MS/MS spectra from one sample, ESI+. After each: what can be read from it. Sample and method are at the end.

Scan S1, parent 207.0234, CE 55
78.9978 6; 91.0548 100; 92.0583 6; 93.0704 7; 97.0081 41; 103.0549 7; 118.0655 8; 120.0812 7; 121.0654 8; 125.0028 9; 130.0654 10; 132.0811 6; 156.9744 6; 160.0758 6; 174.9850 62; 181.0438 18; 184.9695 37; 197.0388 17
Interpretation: Fragments with one fitting formula: 103.0549 C8H7+, 91.0548 C7H7+. Retention time: 5.4 min.

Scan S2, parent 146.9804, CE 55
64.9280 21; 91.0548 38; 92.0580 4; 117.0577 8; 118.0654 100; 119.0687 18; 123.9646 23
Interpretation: Not annotated. Retention time: 5.4 min.

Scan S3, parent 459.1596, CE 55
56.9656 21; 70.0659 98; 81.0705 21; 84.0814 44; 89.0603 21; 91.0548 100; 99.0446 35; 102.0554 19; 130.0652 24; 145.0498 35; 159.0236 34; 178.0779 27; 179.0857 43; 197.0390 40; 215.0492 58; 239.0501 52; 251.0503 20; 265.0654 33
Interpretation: Fragments with one fitting formula: 130.0652 C9H8N+, 102.0554 C4H8NO2+, 99.0446 C5H7O2+, 91.0548 C7H7+, 89.0603 C4H9O2+, 84.0814 C5H10N+, 81.0705 C6H9+, 70.0659 C4H8N+. Retention time: 5.4 min.

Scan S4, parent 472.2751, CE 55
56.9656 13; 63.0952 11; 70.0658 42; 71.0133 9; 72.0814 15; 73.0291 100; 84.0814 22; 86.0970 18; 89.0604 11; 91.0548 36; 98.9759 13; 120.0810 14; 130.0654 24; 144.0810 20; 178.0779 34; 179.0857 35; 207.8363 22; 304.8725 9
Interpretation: Candidate ion formulas, none certain: C20H42NO11+ (score 0.60, explains 67%). Assuming C20H42NO11+: peaks explained: 179.0857 C14H11+, 91.0548 C7H7+, 89.0604 C4H9O2+, 73.0291 C3H5O2+, 71.0133 C3H3O2+. Retention time: 5.4 min.

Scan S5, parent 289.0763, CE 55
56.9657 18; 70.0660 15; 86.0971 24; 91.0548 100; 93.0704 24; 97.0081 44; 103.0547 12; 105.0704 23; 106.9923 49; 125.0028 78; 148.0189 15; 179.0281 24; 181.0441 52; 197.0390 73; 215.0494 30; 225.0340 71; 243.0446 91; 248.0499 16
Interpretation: Fragments with one fitting formula: 105.0704 C8H9+, 103.0547 C8H7+, 93.0704 C7H9+, 91.0548 C7H7+, 86.0971 C5H12N+. Retention time: 5.5 min.

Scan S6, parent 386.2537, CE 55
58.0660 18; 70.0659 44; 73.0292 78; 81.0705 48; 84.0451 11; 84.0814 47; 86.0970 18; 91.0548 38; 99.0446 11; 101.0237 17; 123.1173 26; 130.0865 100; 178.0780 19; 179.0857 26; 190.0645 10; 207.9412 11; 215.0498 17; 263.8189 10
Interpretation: Candidate ion formulas, none certain: C20H36NO6+ (score 0.86, explains 74%). Assuming C20H36NO6+: peaks explained: 179.0857 C14H11+, 130.0865 C6H12NO2+, 123.1173 C9H15+, 101.0237 C4H5O3+, 99.0446 C5H7O2+, 91.0548 C7H7+, 86.0970 C5H12N+, 84.0814 C5H10N+, 84.0451 C4H6NO+, 81.0705 C6H9+, 73.0292 C3H5O2+, 70.0659 C4H8N+, 58.0660 C3H8N+. Retention time: 5.5 min.

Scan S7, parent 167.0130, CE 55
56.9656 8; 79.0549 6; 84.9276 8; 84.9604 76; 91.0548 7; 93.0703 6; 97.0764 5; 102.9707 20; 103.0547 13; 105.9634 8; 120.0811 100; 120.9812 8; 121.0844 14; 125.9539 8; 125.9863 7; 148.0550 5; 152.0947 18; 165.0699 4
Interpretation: Unknown. Retention time: 5.5 min.

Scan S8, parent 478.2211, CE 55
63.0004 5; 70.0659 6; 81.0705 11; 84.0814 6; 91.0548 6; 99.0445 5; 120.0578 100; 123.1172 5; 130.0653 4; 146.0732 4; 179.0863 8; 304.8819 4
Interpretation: Fragments with one fitting formula: 91.0548 C7H7+, 84.0814 C5H10N+, 81.0705 C6H9+, 70.0659 C4H8N+. Candidate ion formulas, none certain: C22H37ClNO8+ (score 0.11, explains 87%). Retention time: 5.5 min.

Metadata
Organism: Bacteroides thetaiotaomicron
Instrument: Thermo Q-Exactive HF
Preparation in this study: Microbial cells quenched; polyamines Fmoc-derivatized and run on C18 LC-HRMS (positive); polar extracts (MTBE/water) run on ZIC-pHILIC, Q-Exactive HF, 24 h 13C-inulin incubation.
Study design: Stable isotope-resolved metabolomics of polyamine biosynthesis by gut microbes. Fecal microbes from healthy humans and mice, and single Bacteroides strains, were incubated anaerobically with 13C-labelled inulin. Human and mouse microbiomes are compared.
Sample metadata: treatment: 13C-labelled inulin tracer; material: microbial cells; strain: ATCC 29148; method: Fmoc-derivatization-LC-HRMS; time: 24 h
Title: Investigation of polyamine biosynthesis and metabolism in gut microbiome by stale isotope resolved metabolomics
